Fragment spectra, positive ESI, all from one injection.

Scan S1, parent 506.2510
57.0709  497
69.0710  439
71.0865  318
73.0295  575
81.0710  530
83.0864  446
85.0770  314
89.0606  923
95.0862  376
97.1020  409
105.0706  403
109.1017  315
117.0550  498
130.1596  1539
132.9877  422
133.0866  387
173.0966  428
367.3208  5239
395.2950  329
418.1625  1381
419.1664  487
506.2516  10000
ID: Small ions: 133.0866 C6H13O3+, 130.1596 C8H20N+, 117.0550 C5H9O3+, 109.1017 C8H13+, 105.0706 C8H9+, 97.1020 C7H13+, 95.0862 C7H11+, 89.0606 C4H9O2+, 85.0770 C4H9N2+, 83.0864 C6H11+, 81.0710 C6H9+, 73.0295 C3H5O2+, 71.0865 C5H11+, 69.0710 C5H9+, 57.0709 C4H9+. Retention time: 887 s.

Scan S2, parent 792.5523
57.0710  3579 "C4H9+"
67.0553  3618 "C5H7+"
71.0866  4604 "C5H11+"
79.0551  2961 "C6H7+"
81.0707  4319 "C6H9+"
83.0864  1703 "C6H11+"
85.1021  3027 "C6H13+"
87.0450  2896 "C4H7O2+"
91.0551  3147 "C7H7+"
93.0709  3296 "C7H9+"
95.0863  5903 "C7H11+"
105.0704  2632 "C8H9+"
107.0864  1709 "C8H11+"
109.1018  2896 "C8H13+"
117.0704  1833 "C9H9+"
119.0860  2289 "C9H11+"
131.0860  2268 "C10H11+"
145.1010  1836 "C11H13+"
184.0738  10000 "C5H15NO4P+"
341.3057  1837 "C21H41O3+"
651.5338  6299
652.5418  3271
ID: Best ion formula, uncertain: C45H79NO8P+. Class: Glycerophospholipids. (p = 0.85). Retention time: 895 s.

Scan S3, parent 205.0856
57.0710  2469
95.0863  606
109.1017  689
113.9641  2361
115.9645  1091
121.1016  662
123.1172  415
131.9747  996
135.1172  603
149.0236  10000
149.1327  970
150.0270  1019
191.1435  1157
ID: Precursor loses C4H8 to 149.0236. Formula candidates: C12H13O3+ 0.80. Assuming C12H13O3+: main product ions: 149.0236 C8H5O3+, 121.1016 C9H13+, 57.0710 C4H9+. Retention time: 890 s.

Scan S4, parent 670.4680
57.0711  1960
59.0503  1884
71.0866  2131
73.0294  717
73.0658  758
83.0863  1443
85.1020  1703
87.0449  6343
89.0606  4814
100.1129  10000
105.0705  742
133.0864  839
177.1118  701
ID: Formula candidates: C40H64NO7+ 0.50. The first would be C40H63NO7 as [M+H]+. Assuming C40H64NO7+: peaks explained: 105.0705 C8H9+, 100.1129 C6H14N+, 87.0449 C4H7O2+, 85.1020 C6H13+, 83.0863 C6H11+, 73.0658 C4H9O+, 73.0294 C3H5O2+, 71.0866 C5H11+. Retention time: 880 s.

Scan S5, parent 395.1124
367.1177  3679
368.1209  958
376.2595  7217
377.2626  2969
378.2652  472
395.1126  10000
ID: Best ion formula, uncertain: C22H19O7+. Retention time: 885 s.

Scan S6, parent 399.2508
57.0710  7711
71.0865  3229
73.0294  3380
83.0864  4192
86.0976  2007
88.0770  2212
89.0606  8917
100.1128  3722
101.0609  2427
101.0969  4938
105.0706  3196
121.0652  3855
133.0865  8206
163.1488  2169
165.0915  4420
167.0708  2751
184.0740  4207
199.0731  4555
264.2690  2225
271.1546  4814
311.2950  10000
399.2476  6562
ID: Small ions: 163.1488 C12H19+, 133.0865 C6H13O3+, 105.0706 C8H9+, 101.0969 C6H13O+, 101.0609 C5H9O2+, 100.1128 C6H14N+, 89.0606 C4H9O2+, 88.0770 C4H10NO+, 86.0976 C5H12N+, 83.0864 C6H11+, 73.0294 C3H5O2+, 71.0865 C5H11+, 57.0710 C4H9+. Retention time: 879 s.

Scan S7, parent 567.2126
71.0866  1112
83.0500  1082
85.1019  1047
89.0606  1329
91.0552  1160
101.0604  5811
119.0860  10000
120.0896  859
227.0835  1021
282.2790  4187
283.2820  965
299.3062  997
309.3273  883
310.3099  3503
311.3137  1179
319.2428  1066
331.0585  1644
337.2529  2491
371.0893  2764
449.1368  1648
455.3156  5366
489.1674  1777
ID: Precursor loses C6H6 to 489.1674. Small ions: 119.0860 C9H11+, 101.0604 C5H9O2+, 91.0552 C7H7+, 89.0606 C4H9O2+, 85.1019 C6H13+, 83.0500 C5H7O+, 71.0866 C5H11+. Retention time: 892 s.

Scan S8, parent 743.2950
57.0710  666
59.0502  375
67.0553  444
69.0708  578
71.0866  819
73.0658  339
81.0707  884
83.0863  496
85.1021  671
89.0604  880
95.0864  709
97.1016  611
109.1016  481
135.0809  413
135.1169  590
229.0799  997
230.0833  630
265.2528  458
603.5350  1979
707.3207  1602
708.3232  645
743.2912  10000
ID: Precursor loses HCl to 707.3207. Small ions: 135.1169 C10H15+, 109.1016 C8H13+, 97.1016 C7H13+, 95.0864 C7H11+, 89.0604 C4H9O2+, 85.1021 C6H13+, 83.0863 C6H11+, 81.0707 C6H9+, 73.0658 C4H9O+, 71.0866 C5H11+, 69.0708 C5H9+, 67.0553 C5H7+, 59.0502 C3H7O+, 57.0710 C4H9+. Retention time: 895 s.

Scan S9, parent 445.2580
57.0710  2773 "C4H9+"
71.0864  1636 "C5H11+"
73.0295  3701 "C3H5O2+"
73.0657  2065 "C4H9O+"
81.0706  1683 "C6H9+"
87.0447  2225 "C4H7O2+"
89.0606  6436
100.1129  5850
101.0603  1770 "C5H9O2+"
105.0706  5029 "C8H9+"
115.0756  1968 "C6H11O2+"
127.0394  3096 "C6H7O3+"
133.0864  3623
133.1018  1729 "C10H13+"
135.0811  3909 "C9H11O+"
145.0497  1869 "C6H9O4+"
173.0964  1864 "C12H13O+"
185.1324  3860 "C14H17+"
213.1277  10000 "C15H17O+"
214.1310  1897
241.1230  2854 "C16H17O2+"
405.0583  7891
ID: Ion C26H37O6+, likely [M+H]+ of C26H36O6; structure open. (p = 0.77). Retention time: 900 s.

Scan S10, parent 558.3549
57.0710  913 "C4H9+"
59.0503  1114
71.0866  959 "C5H11+"
73.0660  1237 "C4H9O+"
81.0709  1005 "C6H9+"
83.0866  941 "C6H11+"
87.0450  3040 "C4H7O2+"
89.0606  10000
100.1131  1383 "C6H14N+"
101.0610  884 "C5H9O2+"
103.0401  1266 "C4H7O3+"
105.0706  992 "C8H9+"
109.1016  810 "C8H13+"
133.0864  6172
134.0903  1146
135.0815  791 "C9H11O+"
177.1129  1924
319.0880  930
417.3376  1954 "C27H45O3+ (C4H8KNO2 lost)"
469.3293  972 "C25H50KO5+ (C6H3N lost)"
541.3264  1014
558.3563  3708 "C31H53KNO5+ (precursor)"
ID: Ion C31H53KNO5+, likely [M+K]+ of C31H53NO5; structure open. Class: Steroids and steroid derivatives. This ion alone may not settle the call. (p = 0.80). Retention time: 897 s.

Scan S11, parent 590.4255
57.0711  1459 "C4H9+"
71.0866  3699 "C5H11+"
73.0296  862 "C3H5O2+"
81.0708  530 "C6H9+"
87.0449  1504 "C4H7O2+"
89.0606  10000
100.1128  699
105.0704  485 "C8H9+"
115.0757  428 "C6H11O2+"
121.0654  2181 "C8H9O+"
133.0864  5981
139.0756  679 "C8H11O2+"
147.0809  817 "C10H11O+"
165.0911  1638 "C10H13O2+"
177.1129  1196
181.0862  2549 "C10H13O3+"
209.1175  615 "C12H17O3+"
247.2060  2355 "C17H27O+"
248.2090  479
291.2323  2900 "C19H31O2+"
292.2349  657
ID: [M+NH4]+ of C31H56O9; a weak lead is CCCCCCCCCc1ccc(OCCOCCOCCOCCOCCOCCOCCOCCO)cc1 or something close to it. Class: Phenol ethers. (p = 0.52). Retention time: 899 s.
Chance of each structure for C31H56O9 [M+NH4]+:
- CCCCCCCCCc1ccc(OCCOCCOCCOCCOCCOCCOCCOCCO)cc1 (42%)
- CCCCCCC(C)(C)c1ccc(OCCOCCOCCOCCOCCOCCOCCOCCO)cc1 (7%)
- CCC(C)CCC(CC)c1ccc(OCCOCCOCCOCCOCCOCCOCCOCCO)cc1 (3%)
- something else (48%)

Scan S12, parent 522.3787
57.0710  686 "C4H9+"
60.0568  2598
71.0867  967 "C5H11+"
81.0709  615 "C6H9+"
85.1022  667 "C6H13+"
86.0610  1073
87.0448  622 "C4H7O2+"
89.0606  2847
100.1129  704
105.0705  1985 "C8H9+"
113.0604  906 "C6H9O2+"
133.0864  952
135.1174  646 "C10H15+"
185.0809  900 "C9H13O4+"
215.1790  781 "C16H23+"
321.2576  790
339.2633  778
359.2207  545
409.3101  643 "C28H41O2+ (C2H11NO4 lost)"
469.3314  10000 "C30H45O4+ (2 H2O + NH3 lost)"
470.3348  3357
471.3384  575
ID: Ion C30H52NO6+, likely [M+NH4]+ of C30H48O6; structure open. Class: Steroids and steroid derivatives. (p = 0.88). Retention time: 882 s.

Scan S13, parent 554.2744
57.0709  1465 "C4H9+"
71.0865  2443 "C5H11+"
85.1020  1095 "C6H13+"
87.0448  2123 "C4H7O2+"
89.0606  4819
90.0923  1436
100.1129  1169
105.0706  10000 "C8H9+"
133.0862  1191
145.0858  2695 "C7H13O3+"
157.1016  1855 "C12H13+"
159.1170  3477 "C12H15+"
187.1121  3301 "C13H15O+"
197.0448  1526 "C9H9O5+"
211.1122  944 "C15H15O+"
213.1272  958 "C15H17O+"
239.1070  1729 "C16H15O2+"
317.1179  1035 "C21H17O3+"
321.2572  984 "C24H33+"
339.2686  1292 "C24H35O+"
355.1540  2113 "C21H23O5+ (C10H17NO3 lost)"
365.1389  1063 "C22H21O5+ (C9H19NO3 lost)"
ID: Best ion formula, uncertain: C31H40NO8+. (p = 0.65). Retention time: 893 s.

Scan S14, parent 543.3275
86.0607  741
87.0448  523 "C4H7O2+"
89.0605  1415
100.1125  448
105.0705  991 "C8H9+"
111.0668  616
133.0862  807
413.2663  10000 "C24H38NaO4+ (C6H10O3 lost)"
414.2700  2942
ID: Ion C30H48NaO7+, likely [M+Na]+ of C30H48O7; structure open. This ion alone may not settle the call. (p = 0.77). Retention time: 892 s.

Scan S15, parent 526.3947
57.0710  544 "C4H9+"
71.0865  565 "C5H11+"
85.1020  464 "C6H13+"
87.0449  498 "C4H7O2+"
89.0606  2209 "C4H9O2+"
100.1130  780
133.0865  925 "C6H13O3+"
227.2006  10000 "C14H27O2+"
228.2039  1499
ID: [M+NH4]+ of C26H52O9; a weak lead is CCCCCCCCCCCC(=O)OCCOCCOCCOCCOCCOCCOCCO or something close to it. (p = 0.68). Retention time: 900 s.
Chance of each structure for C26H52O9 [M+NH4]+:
- CCCCCCCCCCCC(=O)OCCOCCOCCOCCOCCOCCOCCO (68%)
- something else (32%)

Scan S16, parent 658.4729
57.0711  738
59.0501  632 "C3H7O+"
71.0867  1052 "C5H11+"
73.0657  723 "C4H9O+"
85.1019  706 "C6H13+"
87.0447  506 "C4H7O2+"
89.0607  4209 "C4H9O2+"
90.0920  570
100.1130  982
105.0703  497 "C8H9+"
121.0653  538 "C8H9O+"
133.0865  1349 "C6H13O3+"
175.1120  2708 "C12H15O+"
227.2008  10000 "C14H27O2+"
228.2042  1542
361.1563  1548
ID: [M+NH4]+ of C32H64O12; a weak lead is CCCCCCCCCCCC(=O)OCCOCCOCCOCCOCCOCCOCCOCCOCCOCCO or something close to it. Class: Fatty Acyls. (p = 0.65). Retention time: 880 s.
Chance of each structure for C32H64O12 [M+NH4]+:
- CCCCCCCCCCCC(=O)OCCOCCOCCOCCOCCOCCOCCOCCOCCOCCO (65%)
- something else (35%)

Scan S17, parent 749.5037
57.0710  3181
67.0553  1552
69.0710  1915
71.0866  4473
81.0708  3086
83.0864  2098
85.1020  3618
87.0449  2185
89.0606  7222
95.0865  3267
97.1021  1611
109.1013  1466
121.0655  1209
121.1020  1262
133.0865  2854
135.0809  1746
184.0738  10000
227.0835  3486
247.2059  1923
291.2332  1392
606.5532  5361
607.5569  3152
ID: Small ions: 121.1020 C9H13+, 121.0655 C8H9O+, 109.1013 C8H13+, 97.1021 C7H13+, 95.0865 C7H11+, 89.0606 C4H9O2+, 87.0449 C4H7O2+, 85.1020 C6H13+, 83.0864 C6H11+, 81.0708 C6H9+, 71.0866 C5H11+, 69.0710 C5H9+, 67.0553 C5H7+, 57.0710 C4H9+. Retention time: 889 s.

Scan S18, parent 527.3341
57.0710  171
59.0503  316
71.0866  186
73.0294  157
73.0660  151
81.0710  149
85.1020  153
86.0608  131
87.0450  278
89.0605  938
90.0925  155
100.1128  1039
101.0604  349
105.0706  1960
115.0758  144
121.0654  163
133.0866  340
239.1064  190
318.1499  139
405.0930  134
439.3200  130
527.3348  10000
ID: Small ions: 133.0866 C6H13O3+, 121.0654 C8H9O+, 105.0706 C8H9+, 101.0604 C5H9O2+, 100.1128 C6H14N+, 90.0925 C4H12NO+, 89.0605 C4H9O2+, 87.0450 C4H7O2+, 86.0608 C4H8NO+, 85.1020 C6H13+, 81.0710 C6H9+, 73.0660 C4H9O+, 73.0294 C3H5O2+, 71.0866 C5H11+, 57.0710 C4H9+. Formula candidates: C27H47N2O8+ 0.09. Retention time: 883 s.

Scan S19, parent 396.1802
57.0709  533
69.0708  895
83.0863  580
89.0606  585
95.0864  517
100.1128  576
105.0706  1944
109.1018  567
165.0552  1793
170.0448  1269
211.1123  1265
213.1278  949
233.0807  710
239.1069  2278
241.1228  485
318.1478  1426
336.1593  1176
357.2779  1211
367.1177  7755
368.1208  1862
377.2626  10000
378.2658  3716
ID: Precursor loses C2H4O2 to 336.1593. Small ions: 109.1018 C8H13+, 105.0706 C8H9+, 100.1128 C6H14N+, 95.0864 C7H11+, 89.0606 C4H9O2+, 83.0863 C6H11+, 69.0708 C5H9+, 57.0709 C4H9+. Retention time: 889 s.

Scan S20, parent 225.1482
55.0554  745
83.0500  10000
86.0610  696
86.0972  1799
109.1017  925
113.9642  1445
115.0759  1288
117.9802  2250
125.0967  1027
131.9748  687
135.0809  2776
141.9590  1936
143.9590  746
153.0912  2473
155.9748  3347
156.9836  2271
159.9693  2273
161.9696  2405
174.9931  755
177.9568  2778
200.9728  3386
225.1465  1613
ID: Small ions: 109.1017 C8H13+, 86.0972 C5H12N+, 83.0500 C5H7O+, 55.0554 C4H7+. Retention time: 900 s.

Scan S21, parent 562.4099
83.0864  856 "C6H11+"
89.0605  1037
100.1128  10000 "C6H14N+"
101.1162  638
133.0863  522
135.0210  643
135.0807  874 "C9H11O+"
186.2220  1497 "C12H28N+"
227.0833  716
229.0808  518
ID: Best ion formula, uncertain: C33H56NO6+. (p = 0.58). Retention time: 889 s.

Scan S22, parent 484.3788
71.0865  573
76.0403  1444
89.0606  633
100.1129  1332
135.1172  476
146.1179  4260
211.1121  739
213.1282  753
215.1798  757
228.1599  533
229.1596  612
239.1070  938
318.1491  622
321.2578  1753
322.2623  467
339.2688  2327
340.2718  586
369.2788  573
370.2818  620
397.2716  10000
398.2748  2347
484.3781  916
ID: Small ions: 100.1129 C6H14N+, 89.0606 C4H9O2+, 76.0403 C2H6NO2+, 71.0865 C5H11+. Retention time: 895 s.

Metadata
Sample origin: Fusarium fujikuroi
MS platform: Q Exactive
Treatment: unconditioned medium control
Material: culture extract
Medium: low-nitrogen ICI medium (6 mM NH4NO3)
Dataset: Fusarium
